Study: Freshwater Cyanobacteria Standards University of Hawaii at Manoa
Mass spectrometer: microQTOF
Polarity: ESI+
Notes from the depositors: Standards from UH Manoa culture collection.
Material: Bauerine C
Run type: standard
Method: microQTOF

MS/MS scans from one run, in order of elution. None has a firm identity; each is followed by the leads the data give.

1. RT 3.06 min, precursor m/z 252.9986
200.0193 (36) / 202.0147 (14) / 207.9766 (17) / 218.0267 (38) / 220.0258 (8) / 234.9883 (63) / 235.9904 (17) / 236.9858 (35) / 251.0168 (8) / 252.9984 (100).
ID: Precursor loses H2O to 234.9883, CH3NO to 207.9766.

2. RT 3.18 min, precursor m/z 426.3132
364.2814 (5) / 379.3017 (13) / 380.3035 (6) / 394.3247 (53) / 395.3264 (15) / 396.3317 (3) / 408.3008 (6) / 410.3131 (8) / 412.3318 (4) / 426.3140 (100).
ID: Precursor loses H2O to 408.3008. Ranked ion formulas (unconfirmed): C26H40N3O2+ (score 0.39, explains 48%).

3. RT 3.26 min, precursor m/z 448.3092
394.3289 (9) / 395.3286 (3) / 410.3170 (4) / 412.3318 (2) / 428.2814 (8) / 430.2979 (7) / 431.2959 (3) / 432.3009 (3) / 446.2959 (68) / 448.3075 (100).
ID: Best ion formula, uncertain: C26H42NO5+. This spectrum alone may not be enough to confirm it.
